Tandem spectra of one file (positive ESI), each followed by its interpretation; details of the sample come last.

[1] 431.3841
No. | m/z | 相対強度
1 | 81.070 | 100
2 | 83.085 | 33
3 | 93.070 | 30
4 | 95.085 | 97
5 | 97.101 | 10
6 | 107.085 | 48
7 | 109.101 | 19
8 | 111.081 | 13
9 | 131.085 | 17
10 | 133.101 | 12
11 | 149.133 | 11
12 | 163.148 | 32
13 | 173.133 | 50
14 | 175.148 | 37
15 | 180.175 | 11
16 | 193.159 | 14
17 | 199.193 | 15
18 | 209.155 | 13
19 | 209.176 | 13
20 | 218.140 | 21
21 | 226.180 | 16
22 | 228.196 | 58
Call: Tentative formulas, best first: C24H51N2O4+, score 0.76. If C24H51N2O4+: peaks explained: 228.196 C13H26NO2+, 226.180 C13H24NO2+, 193.159 C13H21O+, 180.175 C12H22N+, 175.148 C13H19+, 173.133 C13H17+, 163.148 C12H19+, 149.133 C11H17+, 133.101 C10H13+, 131.085 C10H11+, 111.081 C7H11O+, 109.101 C8H13+, 107.085 C8H11+, 97.101 C7H13+, 95.085 C7H11+, 93.070 C7H9+, 83.085 C6H11+, 81.070 C6H9+. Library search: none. Retention 168 s. Collision energy 30.

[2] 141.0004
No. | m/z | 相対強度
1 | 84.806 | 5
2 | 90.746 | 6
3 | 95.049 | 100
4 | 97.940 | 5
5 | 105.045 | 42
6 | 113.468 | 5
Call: The ion is C6H5O2S+. This scan alone may not settle the call. Much of the strong signal is not assigned to this ion. Retention 165 s. Collision energy 30.

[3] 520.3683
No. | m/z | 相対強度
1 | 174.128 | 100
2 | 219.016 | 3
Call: Tentative composition C36H46N3+. This scan alone may not settle the call. Retention 163 s. Collision energy 30.
Fragment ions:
m/z 174.128 C12H16N+

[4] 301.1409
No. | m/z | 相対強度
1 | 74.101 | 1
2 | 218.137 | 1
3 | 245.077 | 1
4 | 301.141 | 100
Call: The ion is C16H22NaO4+. Another ion of the same compound would help confirm this. Retention 157 s. Collision energy 30.

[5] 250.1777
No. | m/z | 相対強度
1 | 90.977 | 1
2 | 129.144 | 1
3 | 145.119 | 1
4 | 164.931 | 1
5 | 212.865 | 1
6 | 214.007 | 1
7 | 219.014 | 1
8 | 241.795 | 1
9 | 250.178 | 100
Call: The ion is C13H25NNaO2+. Another ion of the same compound would help confirm this. Retention 168 s. Collision energy 30.

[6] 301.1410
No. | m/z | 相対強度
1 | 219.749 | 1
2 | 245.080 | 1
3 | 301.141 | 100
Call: Tentative composition C16H22NaO4+. This scan alone may not settle the call. Retention 162 s. Collision energy 30.

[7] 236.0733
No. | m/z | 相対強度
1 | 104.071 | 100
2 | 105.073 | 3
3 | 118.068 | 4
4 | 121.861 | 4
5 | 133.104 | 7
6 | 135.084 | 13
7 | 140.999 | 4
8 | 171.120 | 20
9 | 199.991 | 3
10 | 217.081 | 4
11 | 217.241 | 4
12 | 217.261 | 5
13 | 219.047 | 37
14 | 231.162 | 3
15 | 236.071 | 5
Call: Precursor loses NH3 to 219.047. Small ions: 104.071 C4H10NO2+. No formula scored well. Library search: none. Retention 171 s. Collision energy 30.

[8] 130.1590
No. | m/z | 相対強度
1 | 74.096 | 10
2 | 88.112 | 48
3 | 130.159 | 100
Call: The ion is C8H20N+. Retention 174 s. Collision energy 30.
Fragment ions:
m/z 130.159 C8H20N+ precursor
m/z 88.112 C5H14N+ (C3H6 lost)
m/z 74.096 C4H12N+ (C4H8 lost)

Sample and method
Sample origin: Homo sapiens
Mass spectrometer: Thermo Q Exactive HF hybrid Orbitrap
Study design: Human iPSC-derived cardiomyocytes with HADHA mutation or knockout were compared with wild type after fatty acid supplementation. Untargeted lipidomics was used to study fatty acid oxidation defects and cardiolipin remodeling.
Run details: genotype: HADHA mutant; time: 12 days; mass range: lowmz; method: reversed phase C18, positive mode; treatment: fatty acid supplementation; material: iPSC-derived cardiomyocytes
Dataset: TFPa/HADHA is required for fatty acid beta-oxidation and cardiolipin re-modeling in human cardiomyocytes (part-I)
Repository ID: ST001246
